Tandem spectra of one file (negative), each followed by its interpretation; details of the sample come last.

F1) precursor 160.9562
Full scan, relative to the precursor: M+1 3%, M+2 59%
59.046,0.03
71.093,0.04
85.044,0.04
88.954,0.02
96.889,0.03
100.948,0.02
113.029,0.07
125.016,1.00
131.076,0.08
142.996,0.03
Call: Best ion formula, uncertain: C6H3Cl2O-. This scan alone may not settle the call. Some main peaks are unassigned, so the spectrum may be mixed. Elutes at 45.7 min. Energy setting: 35.

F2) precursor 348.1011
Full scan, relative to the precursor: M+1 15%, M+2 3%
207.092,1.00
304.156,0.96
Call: [M-H]- of C16H19N3O4S; a weak lead is Ampicillin, CC1(C)SC2C(NC(=O)C(N)c3ccccc3)C(=O)N2C1C(=O)O or something close to it. This scan alone may not settle the call. Elutes at 45.7 min. Energy setting: 35.
Candidates for C16H19N3O4S [M-H]-, with the chance of each: 56% Ampicillin, CC1(C)SC2C(NC(=O)C(N)c3ccccc3)C(=O)N2C1C(=O)O; 6% CC1(C)SC2CN(NC(=O)Cc3ccccc3)C(=O)N2C1C(=O)O; 6% Penicillin T, CC1(C)SC2C(NC(=O)Cc3ccc(N)cc3)C(=O)N2C1C(=O)O; 4% cephradine, CC1=C(C(=O)O)N2C(=O)C(NC(=O)C(N)C3=CCC=CC3)C2SC1; 28% something else
Peak assignments: 207.092 C14H11N2-

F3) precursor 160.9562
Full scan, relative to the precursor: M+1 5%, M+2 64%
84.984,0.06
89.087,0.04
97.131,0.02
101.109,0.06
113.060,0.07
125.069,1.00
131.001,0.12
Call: Best ion formula, uncertain: C6H3Cl2O-. This scan alone may not settle the call. Some main peaks are unassigned, so the spectrum may be mixed. Elutes at 45.7 min. Energy setting: 35.

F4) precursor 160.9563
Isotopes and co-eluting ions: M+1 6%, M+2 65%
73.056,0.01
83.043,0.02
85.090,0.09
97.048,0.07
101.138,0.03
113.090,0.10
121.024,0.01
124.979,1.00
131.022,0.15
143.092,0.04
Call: Reads as inorganic or metal-containing ion. This scan alone may not settle the call. Elutes at 45.6 min. Energy setting: 35.

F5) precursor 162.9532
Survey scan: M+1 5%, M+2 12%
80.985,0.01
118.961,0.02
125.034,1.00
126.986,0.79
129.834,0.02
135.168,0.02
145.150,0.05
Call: Best ion formula, uncertain: C6H3Cl2O-. What was isolated is the M+2 isotope of that ion. Elutes at 45.7 min. Energy setting: 35.

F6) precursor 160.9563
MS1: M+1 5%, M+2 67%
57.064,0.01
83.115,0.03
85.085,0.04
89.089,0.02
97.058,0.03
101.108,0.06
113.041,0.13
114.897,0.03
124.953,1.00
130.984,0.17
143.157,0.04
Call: Best ion formula, uncertain: C6H3Cl2O-. May be an in-source fragment. Some main peaks are unassigned, so the spectrum may be mixed. Elutes at 45.6 min. Energy setting: 35.

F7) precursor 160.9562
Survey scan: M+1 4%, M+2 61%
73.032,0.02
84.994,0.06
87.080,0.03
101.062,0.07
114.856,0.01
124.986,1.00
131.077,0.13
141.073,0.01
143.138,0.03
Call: Best ion formula, uncertain: C6H3Cl2O-. May be an in-source fragment. Some main peaks are unassigned, so the spectrum may be mixed. Elutes at 45.7 min. Energy setting: 35.

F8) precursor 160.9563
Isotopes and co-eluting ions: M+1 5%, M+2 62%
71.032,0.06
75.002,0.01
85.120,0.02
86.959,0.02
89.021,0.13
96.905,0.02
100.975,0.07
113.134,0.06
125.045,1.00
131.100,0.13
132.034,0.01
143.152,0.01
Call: Best ion formula, uncertain: C6H3Cl2O-. May be an in-source fragment. Some main peaks are unassigned, so the spectrum may be mixed. Elutes at 45.7 min. Energy setting: 35.

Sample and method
Listed for the study as a whole: Jatropha curcas, blank sample
Acquired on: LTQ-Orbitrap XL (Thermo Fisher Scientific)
This injection: dev stage: stage 3; organism: Jatropha curcas; isolate: KDRI2022_SE15_JC0003; tissue: fruit
Dataset: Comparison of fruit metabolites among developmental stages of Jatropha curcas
